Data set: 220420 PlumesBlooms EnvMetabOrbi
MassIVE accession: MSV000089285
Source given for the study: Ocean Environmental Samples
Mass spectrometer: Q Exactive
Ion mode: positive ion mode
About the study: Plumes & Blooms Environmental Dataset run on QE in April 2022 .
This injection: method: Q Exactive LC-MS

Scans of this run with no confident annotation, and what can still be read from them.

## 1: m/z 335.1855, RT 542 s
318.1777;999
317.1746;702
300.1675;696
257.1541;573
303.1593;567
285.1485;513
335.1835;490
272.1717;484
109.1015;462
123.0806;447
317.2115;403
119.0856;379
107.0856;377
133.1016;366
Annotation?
Ion formula C19H27O5+; adduct and structure open.
Peak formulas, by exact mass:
335.1835 = C19H27O5+ precursor
317.1746 = C19H25O4+ loss of H2O
303.1593 = C18H23O4+ loss of CH4O
285.1485 = C18H21O3+ loss of CH6O2
257.1541 = C17H21O2+ loss of C2H6O3
133.1016 = C10H13+
123.0806 = C8H11O+
119.0856 = C9H11+
109.1015 = C8H13+
107.0856 = C8H11+

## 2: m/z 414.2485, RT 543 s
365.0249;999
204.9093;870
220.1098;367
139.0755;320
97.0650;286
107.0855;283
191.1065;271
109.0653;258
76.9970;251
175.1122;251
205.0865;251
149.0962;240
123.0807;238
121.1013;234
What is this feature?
Ion formula probably C21H36NO7+. Another ion of the same compound would help confirm this.
Peak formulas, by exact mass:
220.1098 = C13H16O3+•
205.0865 = C12H13O3+
191.1065 = C12H15O2+
175.1122 = C12H15O+
149.0962 = C10H13O+
139.0755 = C8H11O2+
123.0807 = C8H11O+
121.1013 = C9H13+
109.0653 = C7H9O+
107.0855 = C8H11+
97.0650 = C6H9O+

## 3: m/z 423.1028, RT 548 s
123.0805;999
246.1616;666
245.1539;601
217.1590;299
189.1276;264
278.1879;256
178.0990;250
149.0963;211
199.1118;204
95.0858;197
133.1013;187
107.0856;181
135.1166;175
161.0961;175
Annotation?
Small ions: 149.0963 C10H13O+, 135.1166 C10H15+, 133.1013 C10H13+, 123.0805 C8H11O+, 107.0856 C8H11+, 95.0858 C7H11+.

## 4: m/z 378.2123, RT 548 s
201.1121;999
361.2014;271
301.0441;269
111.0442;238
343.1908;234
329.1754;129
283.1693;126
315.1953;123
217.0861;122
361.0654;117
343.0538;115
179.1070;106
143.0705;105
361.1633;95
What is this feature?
Ion C17H32NO8+, likely [M+NH4]+ of C17H28O8; structure open. Some main peaks are unassigned, so the spectrum may be mixed.

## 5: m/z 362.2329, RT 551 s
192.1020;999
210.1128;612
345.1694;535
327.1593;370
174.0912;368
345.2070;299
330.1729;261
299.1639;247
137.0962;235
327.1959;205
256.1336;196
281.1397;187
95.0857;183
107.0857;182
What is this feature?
Precursor loses NH3 to 345.2070, H2O + NH3 to 327.1959. Small ions: 174.0912 C11H12NO+, 137.0962 C9H13O+, 107.0857 C8H11+, 95.0857 C7H11+.

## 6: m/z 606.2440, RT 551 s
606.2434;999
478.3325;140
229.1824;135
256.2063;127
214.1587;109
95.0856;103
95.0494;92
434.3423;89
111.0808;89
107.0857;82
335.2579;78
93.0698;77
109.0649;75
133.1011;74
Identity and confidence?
Small ions: 133.1011 C10H13+, 111.0808 C7H11O+, 109.0649 C7H9O+, 107.0857 C8H11+, 95.0856 C7H11+, 95.0494 C6H7O+, 93.0698 C7H9+.

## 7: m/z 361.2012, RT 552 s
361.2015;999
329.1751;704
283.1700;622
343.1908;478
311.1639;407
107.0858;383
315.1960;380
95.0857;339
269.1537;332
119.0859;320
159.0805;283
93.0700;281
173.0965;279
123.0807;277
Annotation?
Ion formula C21H29O5+; adduct and structure open. This scan alone may not settle the call.
Peak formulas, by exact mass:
361.2015 = C21H29O5+ precursor
343.1908 = C21H27O4+ loss of H2O
329.1751 = C20H25O4+ loss of CH4O
315.1960 = C20H27O3+ loss of CH2O2
311.1639 = C20H23O3+ loss of CH6O2
283.1700 = C19H23O2+ loss of C2H6O3
269.1537 = C18H21O2+ loss of C3H8O3
173.0965 = C12H13O+
159.0805 = C11H11O+
123.0807 = C8H11O+
119.0859 = C9H11+
107.0858 = C8H11+
95.0857 = C7H11+
93.0700 = C7H9+

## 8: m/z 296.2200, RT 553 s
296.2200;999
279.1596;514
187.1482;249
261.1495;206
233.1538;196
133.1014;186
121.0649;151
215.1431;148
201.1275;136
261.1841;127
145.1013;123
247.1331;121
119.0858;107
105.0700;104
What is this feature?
Precursor loses H2O + NH3 to 261.1841.

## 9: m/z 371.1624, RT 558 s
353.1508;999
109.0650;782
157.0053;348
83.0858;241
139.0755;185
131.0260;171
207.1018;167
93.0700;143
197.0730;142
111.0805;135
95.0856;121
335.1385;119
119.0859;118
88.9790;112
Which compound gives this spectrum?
Candidate ion formulas, none certain: C18H28O6P+ (score 0.48, explains 92%). Precursor loses H2O to 353.1508. Small ions: 139.0755 C8H11O2+, 119.0859 C9H11+, 111.0805 C7H11O+, 109.0650 C7H9O+, 95.0856 C7H11+, 93.0700 C7H9+, 83.0858 C6H11+.

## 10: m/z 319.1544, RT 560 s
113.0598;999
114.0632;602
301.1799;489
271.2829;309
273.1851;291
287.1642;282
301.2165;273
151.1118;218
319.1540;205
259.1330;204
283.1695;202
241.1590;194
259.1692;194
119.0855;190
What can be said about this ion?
Ion formula probably C18H23O5+.
Peak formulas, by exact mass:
319.1540 = C18H23O5+ precursor
259.1330 = C16H19O3+ loss of C2H4O2
241.1590 = C17H21O+ loss of CH2O4
151.1118 = C10H15O+
119.0855 = C9H11+
113.0598 = C6H9O2+

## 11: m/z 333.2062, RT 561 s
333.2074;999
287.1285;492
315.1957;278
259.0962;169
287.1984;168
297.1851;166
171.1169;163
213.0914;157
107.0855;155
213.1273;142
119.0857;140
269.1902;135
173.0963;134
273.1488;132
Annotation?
Ion formula C20H29O4+; adduct and structure open.
Peak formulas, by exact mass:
333.2074 = C20H29O4+ precursor
315.1957 = C20H27O3+ loss of H2O
297.1851 = C20H25O2+ loss of 2 H2O
273.1488 = C17H21O3+ loss of C3H8O
269.1902 = C19H25O+ loss of CH2O2 + H2O
213.1273 = C15H17O+
173.0963 = C12H13O+
171.1169 = C13H15+
119.0857 = C9H11+
107.0855 = C8H11+

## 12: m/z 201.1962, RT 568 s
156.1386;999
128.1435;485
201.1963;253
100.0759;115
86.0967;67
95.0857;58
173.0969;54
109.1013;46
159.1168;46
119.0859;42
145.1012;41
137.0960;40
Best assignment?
Ion C11H25N2O+, likely [M+H]+ of C11H24N2O; structure open.
Peak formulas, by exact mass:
201.1963 = C11H25N2O+ precursor
156.1386 = C9H18NO+ loss of C2H7N
128.1435 = C8H18N+ loss of C3H7NO
109.1013 = C8H13+ loss of C3H12N2O
100.0759 = C5H10NO+
95.0857 = C7H11+
86.0967 = C5H12N+

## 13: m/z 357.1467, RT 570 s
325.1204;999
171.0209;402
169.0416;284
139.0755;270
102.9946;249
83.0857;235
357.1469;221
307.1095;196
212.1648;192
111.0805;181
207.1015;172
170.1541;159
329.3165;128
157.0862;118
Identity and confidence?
Candidate ion formulas, none certain: C17H26O6P+ (score 0.53, explains 86%). The first would be C17H25O6P as [M+H]+. If C17H26O6P+: main product ions: 325.1204 C16H22O5P+, 307.1095 C16H20O4P+, 207.1015 C12H15O3+, 171.0209 C7H8O3P+, 157.0862 C8H13O3+, 139.0755 C8H11O2+, 111.0805 C7H11O+, 83.0857 C6H11+. Precursor loses CH4O to 325.1204.

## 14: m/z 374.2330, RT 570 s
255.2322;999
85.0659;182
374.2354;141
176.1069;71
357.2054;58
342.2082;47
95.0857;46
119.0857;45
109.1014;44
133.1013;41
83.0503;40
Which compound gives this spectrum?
Ion formula probably C22H32NO4+.

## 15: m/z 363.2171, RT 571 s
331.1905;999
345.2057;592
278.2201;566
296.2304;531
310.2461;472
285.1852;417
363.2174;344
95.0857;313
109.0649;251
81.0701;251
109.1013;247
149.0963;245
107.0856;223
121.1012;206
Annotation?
Ion C21H31O5+, likely [M+H]+ of C21H30O5; structure open.
Peak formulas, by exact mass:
363.2174 = C21H31O5+ precursor
345.2057 = C21H29O4+ loss of H2O
331.1905 = C20H27O4+ loss of CH4O
285.1852 = C19H25O2+ loss of C2H6O3
149.0963 = C10H13O+
121.1012 = C9H13+
109.1013 = C8H13+
109.0649 = C7H9O+
107.0856 = C8H11+
95.0857 = C7H11+
81.0701 = C6H9+

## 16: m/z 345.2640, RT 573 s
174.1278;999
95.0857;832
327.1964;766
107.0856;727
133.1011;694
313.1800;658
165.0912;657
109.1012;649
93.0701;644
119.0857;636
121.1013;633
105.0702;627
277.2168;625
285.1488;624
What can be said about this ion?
Ion formula C19H37O5+; adduct and structure open. This scan alone may not settle the call.
Peak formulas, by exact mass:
277.2168 = C18H29O2+ loss of CH8O3
165.0912 = C10H13O2+
133.1011 = C10H13+
121.1013 = C9H13+
119.0857 = C9H11+
109.1012 = C8H13+
107.0856 = C8H11+
105.0702 = C8H9+
95.0857 = C7H11+
93.0701 = C7H9+

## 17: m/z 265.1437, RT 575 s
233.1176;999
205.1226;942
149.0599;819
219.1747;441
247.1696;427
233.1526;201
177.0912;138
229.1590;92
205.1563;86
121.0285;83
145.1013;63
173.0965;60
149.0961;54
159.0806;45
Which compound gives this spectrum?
Tentatively methyl 6-(4-ethoxyphenyl)-6-oxohexanoate, CCOc1ccc(C(=O)CCCCC(=O)OC)cc1 or a related isomer (C15H20O4, [M+H]+). Likely class: Organooxygen compounds.
Ranked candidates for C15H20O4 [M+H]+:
methyl 6-(4-ethoxyphenyl)-6-oxohexanoate, CCOc1ccc(C(=O)CCCCC(=O)OC)cc1, p=44%
none of these, p=56%
Peak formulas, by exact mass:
233.1176 = C14H17O3+ loss of CH4O
205.1226 = C13H17O2+ loss of C2H4O2
177.0912 = C11H13O2+ loss of C4H8O2
173.0965 = C12H13O+ loss of C3H8O3
159.0806 = C11H11O+
149.0961 = C10H13O+
149.0599 = C9H9O2+
145.1013 = C11H13+
121.0285 = C7H5O2+

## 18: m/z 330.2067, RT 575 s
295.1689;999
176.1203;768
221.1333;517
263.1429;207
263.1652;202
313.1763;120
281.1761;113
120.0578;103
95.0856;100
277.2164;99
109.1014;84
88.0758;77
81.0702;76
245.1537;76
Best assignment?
Ion formula probably C20H28NO3+.
Peak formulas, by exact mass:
295.1689 = C20H23O2+ loss of H2O + NH3
263.1652 = C16H23O3+ loss of C4H5N
263.1429 = C19H19O+ loss of CH9NO2
245.1537 = C16H21O2+ loss of C4H7NO
221.1333 = C17H17+
176.1203 = C12H16O+•
120.0578 = C8H8O+•
109.1014 = C8H13+
95.0856 = C7H11+
81.0702 = C6H9+

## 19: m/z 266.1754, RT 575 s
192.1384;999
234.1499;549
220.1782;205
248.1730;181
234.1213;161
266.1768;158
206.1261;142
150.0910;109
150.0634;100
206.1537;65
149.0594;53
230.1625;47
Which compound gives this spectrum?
Ion C15H24NO3+, likely [M+H]+ of C15H23NO3; structure open.
Peak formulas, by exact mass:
266.1768 = C15H24NO3+ precursor
234.1499 = C14H20NO2+ loss of CH4O
206.1537 = C13H20NO+ loss of C2H4O2
192.1384 = C12H18NO+ loss of C3H6O2
150.0910 = C9H12NO+
149.0594 = C9H9O2+

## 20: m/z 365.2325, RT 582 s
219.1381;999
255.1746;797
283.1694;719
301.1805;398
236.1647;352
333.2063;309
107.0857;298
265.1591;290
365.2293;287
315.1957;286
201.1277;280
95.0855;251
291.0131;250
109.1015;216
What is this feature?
Ion C21H33O5+, likely [M+H]+ of C21H32O5; structure open.
Peak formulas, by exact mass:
365.2293 = C21H33O5+ precursor
333.2063 = C20H29O4+ loss of CH4O
315.1957 = C20H27O3+ loss of CH6O2
301.1805 = C19H25O3+ loss of C2H8O2
283.1694 = C19H23O2+ loss of C2H10O3
265.1591 = C19H21O+
255.1746 = C18H23O+
219.1381 = C14H19O2+
201.1277 = C14H17O+
109.1015 = C8H13+
107.0857 = C8H11+
95.0855 = C7H11+

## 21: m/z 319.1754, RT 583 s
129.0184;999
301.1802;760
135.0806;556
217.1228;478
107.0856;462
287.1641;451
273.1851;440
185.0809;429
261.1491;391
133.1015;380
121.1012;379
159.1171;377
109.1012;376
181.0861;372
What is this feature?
Ion C15H27O7+, likely [M+H]+ of C15H26O7; structure open.
Peak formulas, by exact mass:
217.1228 = C14H17O2+
185.0809 = C9H13O4+
159.1171 = C12H15+
135.0806 = C9H11O+
133.1015 = C10H13+
129.0184 = C5H5O4+
121.1012 = C9H13+
109.1012 = C8H13+
107.0856 = C8H11+

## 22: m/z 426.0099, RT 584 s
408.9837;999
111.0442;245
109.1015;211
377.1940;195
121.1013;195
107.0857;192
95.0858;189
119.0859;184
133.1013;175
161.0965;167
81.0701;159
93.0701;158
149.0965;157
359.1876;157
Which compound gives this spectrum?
Candidate ion formulas, none certain: C18H18BrClNO4+ (score 0.37, explains 91%). Precursor loses NH3 to 408.9837. Small ions: 149.0965 C10H13O+, 133.1013 C10H13+, 121.1013 C9H13+, 119.0859 C9H11+, 111.0442 C6H7O2+, 109.1015 C8H13+, 107.0857 C8H11+, 95.0858 C7H11+, 93.0701 C7H9+, 81.0701 C6H9+.

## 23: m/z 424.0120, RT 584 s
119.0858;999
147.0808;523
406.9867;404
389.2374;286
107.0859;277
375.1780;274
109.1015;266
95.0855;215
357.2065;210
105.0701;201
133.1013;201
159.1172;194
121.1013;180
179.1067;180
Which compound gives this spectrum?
Ion formula probably C15H24Br2NO3+.
Peak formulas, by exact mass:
406.9867 = C15H21Br2O3+ loss of NH3
179.1067 = C11H15O2+
159.1172 = C12H15+
147.0808 = C10H11O+
133.1013 = C10H13+
121.1013 = C9H13+
119.0858 = C9H11+
109.1015 = C8H13+
107.0859 = C8H11+
105.0701 = C8H9+
95.0855 = C7H11+

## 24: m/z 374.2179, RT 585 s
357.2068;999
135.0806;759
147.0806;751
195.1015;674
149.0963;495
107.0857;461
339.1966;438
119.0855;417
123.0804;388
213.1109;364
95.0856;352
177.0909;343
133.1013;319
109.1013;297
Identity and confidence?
Ion formula probably C18H32NO7+.
Peak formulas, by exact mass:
195.1015 = C11H15O3+
177.0909 = C11H13O2+
149.0963 = C10H13O+
147.0806 = C10H11O+
135.0806 = C9H11O+
133.1013 = C10H13+
123.0804 = C8H11O+
119.0855 = C9H11+
109.1013 = C8H13+
107.0857 = C8H11+
95.0856 = C7H11+

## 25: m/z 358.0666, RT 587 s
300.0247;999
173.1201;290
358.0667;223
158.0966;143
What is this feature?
Candidate ion formulas, none certain: C19H17ClNO2S+ (score 0.47, explains 74%); C12H18NNaO8P+ (score 0.34, explains 80%).

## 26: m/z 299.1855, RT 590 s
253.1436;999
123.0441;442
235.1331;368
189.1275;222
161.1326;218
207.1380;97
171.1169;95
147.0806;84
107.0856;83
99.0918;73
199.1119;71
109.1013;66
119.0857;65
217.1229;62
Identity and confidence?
Ion C16H27O5+, likely [M+H]+ of C16H26O5; structure open.
Peak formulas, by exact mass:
253.1436 = C14H21O4+ loss of C2H6O
235.1331 = C14H19O3+ loss of C2H8O2
217.1229 = C14H17O2+ loss of C2H10O3
207.1380 = C13H19O2+ loss of C3H8O3
199.1119 = C14H15O+
189.1275 = C13H17O+
171.1169 = C13H15+
161.1326 = C12H17+
147.0806 = C10H11O+
123.0441 = C7H7O2+
119.0857 = C9H11+
109.1013 = C8H13+
107.0856 = C8H11+

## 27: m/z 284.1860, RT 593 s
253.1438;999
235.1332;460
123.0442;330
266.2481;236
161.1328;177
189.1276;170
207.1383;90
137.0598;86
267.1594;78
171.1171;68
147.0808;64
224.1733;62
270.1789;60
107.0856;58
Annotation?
Ion formula probably C15H26NO4+.
Peak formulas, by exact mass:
267.1594 = C15H23O4+ loss of NH3
253.1438 = C14H21O4+ loss of CH5N
235.1332 = C14H19O3+ loss of CH7NO
207.1383 = C13H19O2+ loss of C2H7NO2
189.1276 = C13H17O+ loss of C2H9NO3
171.1171 = C13H15+
161.1328 = C12H17+
147.0808 = C10H11O+
137.0598 = C8H9O2+
123.0442 = C7H7O2+
107.0856 = C8H11+

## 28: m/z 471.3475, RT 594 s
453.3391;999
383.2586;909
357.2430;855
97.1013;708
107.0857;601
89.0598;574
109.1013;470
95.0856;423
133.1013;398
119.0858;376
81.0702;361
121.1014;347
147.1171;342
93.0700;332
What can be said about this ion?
Ion C30H47O4+, likely [M+H]+ of C30H46O4; structure open.
Peak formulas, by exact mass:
383.2586 = C25H35O3+ loss of C5H12O
357.2430 = C23H33O3+
147.1171 = C11H15+
133.1013 = C10H13+
121.1014 = C9H13+
119.0858 = C9H11+
109.1013 = C8H13+
107.0857 = C8H11+
97.1013 = C7H13+
95.0856 = C7H11+
93.0700 = C7H9+
81.0702 = C6H9+

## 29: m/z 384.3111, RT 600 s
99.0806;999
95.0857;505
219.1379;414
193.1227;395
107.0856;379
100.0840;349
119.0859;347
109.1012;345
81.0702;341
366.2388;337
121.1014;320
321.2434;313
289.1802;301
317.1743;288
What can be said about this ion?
Ion formula probably C22H42NO4+.
Peak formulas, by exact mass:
321.2434 = C20H33O3+ loss of C2H9NO
193.1227 = C12H17O2+
121.1014 = C9H13+
119.0859 = C9H11+
109.1012 = C8H13+
107.0856 = C8H11+
99.0806 = C6H11O+
95.0857 = C7H11+
81.0702 = C6H9+
